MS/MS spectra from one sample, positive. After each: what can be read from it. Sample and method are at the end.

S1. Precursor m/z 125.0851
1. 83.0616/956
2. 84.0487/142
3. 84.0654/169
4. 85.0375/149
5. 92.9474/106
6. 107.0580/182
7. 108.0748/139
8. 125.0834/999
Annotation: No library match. No formula scored well. By mass alone: 83.0616 C4H7N2+. Elutes at 6.4 min.

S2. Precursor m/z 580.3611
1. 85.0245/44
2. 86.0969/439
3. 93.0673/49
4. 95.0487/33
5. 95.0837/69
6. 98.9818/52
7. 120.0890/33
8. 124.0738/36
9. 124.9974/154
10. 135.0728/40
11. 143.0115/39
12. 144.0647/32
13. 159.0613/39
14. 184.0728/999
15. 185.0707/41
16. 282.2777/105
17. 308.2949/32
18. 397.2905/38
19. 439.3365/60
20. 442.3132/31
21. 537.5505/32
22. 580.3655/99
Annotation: Tentative composition C28H55NO9P+. A better scan would help confirm this. Estimated probability 0.83. Elutes at 6.6 min.
Fragment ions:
- 439.3365 C26H47O5+
- 282.2777 C18H36NO+
- 98.9818 H4O4P+
- 95.0837 C7H11+
- 86.0969 C5H12N+

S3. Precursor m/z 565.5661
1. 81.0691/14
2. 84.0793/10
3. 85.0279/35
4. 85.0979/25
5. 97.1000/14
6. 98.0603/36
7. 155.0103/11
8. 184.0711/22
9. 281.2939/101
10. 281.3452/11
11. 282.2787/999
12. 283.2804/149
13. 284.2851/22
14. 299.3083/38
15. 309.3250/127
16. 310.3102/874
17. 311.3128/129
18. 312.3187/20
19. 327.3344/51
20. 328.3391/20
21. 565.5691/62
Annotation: [M+H]+ of C36H72N2O2; probably N-[2-(hexadecanoylamino)ethyl]octadecanamide, CCCCCCCCCCCCCCCCCC(=O)NCCNC(=O)CCCCCCCCCCCCCCC or a near isomer. Likely class: Fatty Acyls. Estimated probability 0.73. Elutes at 6.7 min.
Fragment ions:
- 565.5691 C36H73N2O2+ (precursor)
- 327.3344 C20H43N2O+
- 310.3102 C20H40NO+
- 309.3250 C20H41N2+
- 282.2787 C18H36NO+
- 281.2939 C18H37N2+
Chance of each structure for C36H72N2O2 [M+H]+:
- N-[2-(hexadecanoylamino)ethyl]octadecanamide, CCCCCCCCCCCCCCCCCC(=O)NCCNC(=O)CCCCCCCCCCCCCCC: 73%
- other: 27%

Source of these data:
Acquired on: maXis
Study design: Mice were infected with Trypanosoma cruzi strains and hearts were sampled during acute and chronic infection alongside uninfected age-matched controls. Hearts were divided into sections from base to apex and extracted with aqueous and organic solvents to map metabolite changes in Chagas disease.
Run details: run type: blank
Project: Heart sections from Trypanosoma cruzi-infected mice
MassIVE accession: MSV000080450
